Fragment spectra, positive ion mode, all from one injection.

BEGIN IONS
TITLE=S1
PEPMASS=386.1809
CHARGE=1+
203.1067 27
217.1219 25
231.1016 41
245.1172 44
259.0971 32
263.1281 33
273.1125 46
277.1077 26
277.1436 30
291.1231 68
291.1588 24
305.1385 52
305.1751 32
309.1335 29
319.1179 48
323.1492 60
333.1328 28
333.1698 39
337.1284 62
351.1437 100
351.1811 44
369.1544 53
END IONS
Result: Ion C18H28NO8+, likely [M+NH4]+ of C18H24O8; structure open. Confidence 0.99. Observed at 6.5 min.
Assigned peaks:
- 337.1284 C17H21O7+
- 323.1492 C17H23O6+
- 319.1179 C17H19O6+
- 309.1335 C16H21O6+
- 305.1385 C17H21O5+
- 291.1231 C16H19O5+
- 277.1436 C16H21O4+
- 277.1077 C15H17O5+
- 273.1125 C16H17O4+
- 263.1281 C15H19O4+
- 259.0971 C15H15O4+
- 245.1172 C15H17O3+
- 203.1067 C13H15O2+

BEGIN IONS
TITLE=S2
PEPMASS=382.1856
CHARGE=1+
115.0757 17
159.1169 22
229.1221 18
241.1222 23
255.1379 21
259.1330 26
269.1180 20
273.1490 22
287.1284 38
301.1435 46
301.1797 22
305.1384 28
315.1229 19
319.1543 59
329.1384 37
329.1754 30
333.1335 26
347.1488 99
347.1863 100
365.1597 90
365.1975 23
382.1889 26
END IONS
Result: Ion C19H28NO7+, likely [M+NH4]+ of C19H24O7; structure open. Confidence 0.94. Observed at 6.5 min.
Assigned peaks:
- 382.1889 C19H28NO7+ (precursor)
- 365.1597 C19H25O7+
- 333.1335 C18H21O6+
- 319.1543 C18H23O5+
- 315.1229 C18H19O5+
- 287.1284 C17H19O4+
- 273.1490 C17H21O3+
- 269.1180 C17H17O3+
- 259.1330 C16H19O3+
- 255.1379 C17H19O2+
- 241.1222 C16H17O2+
- 159.1169 C12H15+
- 115.0757 C6H11O2+

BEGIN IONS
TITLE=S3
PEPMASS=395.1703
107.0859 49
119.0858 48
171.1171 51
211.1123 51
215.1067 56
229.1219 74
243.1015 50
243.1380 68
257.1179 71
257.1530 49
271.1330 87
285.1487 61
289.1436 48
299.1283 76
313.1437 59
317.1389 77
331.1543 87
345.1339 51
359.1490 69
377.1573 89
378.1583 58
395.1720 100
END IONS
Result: Ion C20H27O8+, likely [M+H]+ of C20H26O8; structure open. Confidence 0.96. Observed at 6.5 min.
Assigned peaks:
- 395.1720 C20H27O8+ (precursor)
- 345.1339 C19H21O6+
- 331.1543 C19H23O5+
- 317.1389 C18H21O5+
- 313.1437 C19H21O4+
- 299.1283 C18H19O4+
- 289.1436 C17H21O4+
- 285.1487 C18H21O3+
- 271.1330 C17H19O3+
- 257.1179 C16H17O3+
- 243.1380 C16H19O2+
- 243.1015 C15H15O3+
- 215.1067 C14H15O2+
- 211.1123 C15H15O+
- 171.1171 C13H15+
- 119.0858 C9H11+
- 107.0859 C8H11+

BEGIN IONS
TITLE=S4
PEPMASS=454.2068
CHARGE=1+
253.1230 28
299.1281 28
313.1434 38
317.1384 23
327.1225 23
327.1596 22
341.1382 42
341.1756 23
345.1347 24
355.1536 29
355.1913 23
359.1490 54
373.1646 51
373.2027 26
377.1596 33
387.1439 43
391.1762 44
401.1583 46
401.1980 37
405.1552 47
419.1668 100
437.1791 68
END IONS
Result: Ion C22H32NO9+, likely [M+NH4]+ of C22H28O9; structure open. Observed at 6.5 min.

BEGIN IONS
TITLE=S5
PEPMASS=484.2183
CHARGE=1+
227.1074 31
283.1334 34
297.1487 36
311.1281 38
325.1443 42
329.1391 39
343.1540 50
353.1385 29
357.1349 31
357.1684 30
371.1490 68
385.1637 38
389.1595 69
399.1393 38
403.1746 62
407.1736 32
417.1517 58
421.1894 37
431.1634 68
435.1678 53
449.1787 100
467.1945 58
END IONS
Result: Ion C23H34NO10+, likely [M+NH4]+ of C23H30O10; structure open. Observed at 6.5 min.

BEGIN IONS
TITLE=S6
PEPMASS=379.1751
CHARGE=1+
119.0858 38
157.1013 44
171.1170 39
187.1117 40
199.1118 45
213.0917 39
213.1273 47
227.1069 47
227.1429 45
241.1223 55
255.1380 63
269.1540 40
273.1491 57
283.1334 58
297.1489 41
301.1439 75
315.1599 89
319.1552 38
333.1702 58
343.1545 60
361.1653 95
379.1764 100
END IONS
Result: Ion C20H27O7+, likely [M+H]+ of C20H26O7; structure open. Confidence 0.89. Observed at 6.5 min.
Assigned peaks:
- 379.1764 C20H27O7+ (precursor)
- 361.1653 C20H25O6+
- 343.1545 C20H23O5+
- 333.1702 C19H25O5+
- 319.1552 C18H23O5+
- 315.1599 C19H23O4+
- 301.1439 C18H21O4+
- 297.1489 C19H21O3+
- 283.1334 C18H19O3+
- 273.1491 C17H21O3+
- 269.1540 C18H21O2+
- 255.1380 C17H19O2+
- 241.1223 C16H17O2+
- 227.1429 C16H19O+
- 227.1069 C15H15O2+
- 213.1273 C15H17O+
- 213.0917 C14H13O2+
- 199.1118 C14H15O+
- 187.1117 C13H15O+
- 171.1170 C13H15+
- 157.1013 C12H13+
- 119.0858 C9H11+

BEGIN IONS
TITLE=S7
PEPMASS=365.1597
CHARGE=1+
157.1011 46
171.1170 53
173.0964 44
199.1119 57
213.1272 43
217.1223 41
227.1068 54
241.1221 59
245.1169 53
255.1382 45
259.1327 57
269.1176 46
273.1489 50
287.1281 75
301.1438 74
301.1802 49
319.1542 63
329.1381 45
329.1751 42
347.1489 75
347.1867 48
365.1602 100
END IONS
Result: Ion C19H25O7+, likely [M+H]+ of C19H24O7; structure open. Confidence 0.88. Observed at 6.5 min.
Assigned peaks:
- 365.1602 C19H25O7+ (precursor)
- 319.1542 C18H23O5+
- 301.1438 C18H21O4+
- 287.1281 C17H19O4+
- 273.1489 C17H21O3+
- 269.1176 C17H17O3+
- 255.1382 C17H19O2+
- 227.1068 C15H15O2+
- 217.1223 C14H17O2+
- 213.1272 C15H17O+
- 199.1119 C14H15O+
- 173.0964 C12H13O+
- 171.1170 C13H15+
- 157.1011 C12H13+

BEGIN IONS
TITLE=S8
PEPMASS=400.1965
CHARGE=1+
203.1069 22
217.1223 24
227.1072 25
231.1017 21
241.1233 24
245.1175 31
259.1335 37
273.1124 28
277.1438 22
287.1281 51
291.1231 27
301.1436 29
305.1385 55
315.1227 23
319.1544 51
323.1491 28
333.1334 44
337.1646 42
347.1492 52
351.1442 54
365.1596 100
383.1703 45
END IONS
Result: Ion C19H30NO8+, likely [M+NH4]+ of C19H26O8; structure open. Confidence 0.98. Observed at 6.5 min.
Assigned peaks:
- 383.1703 C19H27O8+
- 351.1442 C18H23O7+
- 347.1492 C19H23O6+
- 333.1334 C18H21O6+
- 323.1491 C17H23O6+
- 319.1544 C18H23O5+
- 305.1385 C17H21O5+
- 301.1436 C18H21O4+
- 291.1231 C16H19O5+
- 287.1281 C17H19O4+
- 277.1438 C16H21O4+
- 273.1124 C16H17O4+
- 259.1335 C16H19O3+
- 241.1233 C16H17O2+
- 217.1223 C14H17O2+
- 203.1069 C13H15O2+

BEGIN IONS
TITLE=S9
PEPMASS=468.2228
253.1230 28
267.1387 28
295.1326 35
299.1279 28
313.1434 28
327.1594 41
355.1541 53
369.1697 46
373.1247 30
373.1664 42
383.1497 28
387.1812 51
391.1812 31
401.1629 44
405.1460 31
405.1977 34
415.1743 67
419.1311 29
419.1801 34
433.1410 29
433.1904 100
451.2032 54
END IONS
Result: Composition C23H34NO9+; not identified further. Observed at 6.6 min.

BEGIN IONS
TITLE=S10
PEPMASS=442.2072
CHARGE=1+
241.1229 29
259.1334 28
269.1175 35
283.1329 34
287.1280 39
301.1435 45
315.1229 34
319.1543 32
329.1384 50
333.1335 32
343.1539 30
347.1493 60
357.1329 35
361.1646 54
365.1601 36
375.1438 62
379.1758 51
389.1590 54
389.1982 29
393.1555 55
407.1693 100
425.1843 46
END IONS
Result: Ion C21H32NO9+, likely [M+NH4]+ of C21H28O9; structure open. Observed at 6.6 min.

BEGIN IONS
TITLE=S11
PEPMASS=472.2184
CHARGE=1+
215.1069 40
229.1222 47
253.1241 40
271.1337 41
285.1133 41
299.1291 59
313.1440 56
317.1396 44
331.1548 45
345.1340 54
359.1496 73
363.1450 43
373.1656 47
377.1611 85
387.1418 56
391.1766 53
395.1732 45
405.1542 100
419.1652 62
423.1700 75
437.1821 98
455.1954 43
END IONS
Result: Ion C22H34NO10+, likely [M+NH4]+ of C22H30O10; structure open. Confidence 0.90. Observed at 6.6 min.
Assigned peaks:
- 437.1821 C22H29O9+
- 391.1766 C21H27O7+
- 377.1611 C20H25O7+
- 373.1656 C21H25O6+
- 363.1450 C19H23O7+
- 359.1496 C20H23O6+
- 345.1340 C19H21O6+
- 331.1548 C19H23O5+
- 313.1440 C19H21O4+
- 253.1241 C17H17O2+
- 229.1222 C15H17O2+
- 215.1069 C14H15O2+

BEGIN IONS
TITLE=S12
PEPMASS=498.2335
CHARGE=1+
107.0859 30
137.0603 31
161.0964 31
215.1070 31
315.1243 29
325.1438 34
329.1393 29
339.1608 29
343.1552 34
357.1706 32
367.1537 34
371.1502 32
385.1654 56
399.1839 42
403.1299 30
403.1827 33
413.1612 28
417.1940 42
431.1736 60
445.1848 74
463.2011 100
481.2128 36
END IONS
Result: Ion C24H36NO10+, likely [M+NH4]+ of C24H32O10; structure open. Observed at 6.6 min.

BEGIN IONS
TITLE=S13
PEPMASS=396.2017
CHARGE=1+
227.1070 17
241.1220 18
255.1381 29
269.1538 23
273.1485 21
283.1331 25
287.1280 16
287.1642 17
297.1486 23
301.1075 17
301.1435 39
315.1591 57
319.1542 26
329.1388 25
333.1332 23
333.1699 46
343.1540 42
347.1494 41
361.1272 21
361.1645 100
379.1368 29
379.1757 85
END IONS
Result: Ion C20H30NO7+, likely [M+NH4]+ of C20H26O7; structure open. Confidence 0.98. Observed at 6.6 min.
Assigned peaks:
- 379.1757 C20H27O7+
- 347.1494 C19H23O6+
- 333.1699 C19H25O5+
- 329.1388 C19H21O5+
- 319.1542 C18H23O5+
- 301.1075 C17H17O5+
- 297.1486 C19H21O3+
- 287.1642 C18H23O3+
- 287.1280 C17H19O4+
- 283.1331 C18H19O3+
- 273.1485 C17H21O3+
- 269.1538 C18H21O2+
- 255.1381 C17H19O2+

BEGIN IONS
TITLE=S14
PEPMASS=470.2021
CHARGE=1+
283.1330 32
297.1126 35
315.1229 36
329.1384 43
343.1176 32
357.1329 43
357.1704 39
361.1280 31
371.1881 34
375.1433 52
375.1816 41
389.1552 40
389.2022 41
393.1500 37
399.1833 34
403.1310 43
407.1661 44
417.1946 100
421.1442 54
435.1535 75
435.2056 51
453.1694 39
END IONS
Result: Composition C22H32NO10+; not identified further. A better scan would help confirm this. Observed at 6.6 min.

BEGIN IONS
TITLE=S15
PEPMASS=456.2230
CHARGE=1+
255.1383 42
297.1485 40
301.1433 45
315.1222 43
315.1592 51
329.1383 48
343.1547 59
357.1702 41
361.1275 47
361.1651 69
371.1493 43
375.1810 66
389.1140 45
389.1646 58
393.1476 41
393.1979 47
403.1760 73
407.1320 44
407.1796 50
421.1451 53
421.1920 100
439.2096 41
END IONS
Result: Ion C22H34NO9+, likely [M+NH4]+ of C22H30O9; structure open. Observed at 6.6 min.

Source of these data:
Source given for the study: environmental samples
Acquired on: Q Exactive
Preparation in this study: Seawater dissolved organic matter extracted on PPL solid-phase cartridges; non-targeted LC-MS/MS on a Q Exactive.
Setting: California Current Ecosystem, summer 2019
Extract: PPL solid-phase extraction
Material: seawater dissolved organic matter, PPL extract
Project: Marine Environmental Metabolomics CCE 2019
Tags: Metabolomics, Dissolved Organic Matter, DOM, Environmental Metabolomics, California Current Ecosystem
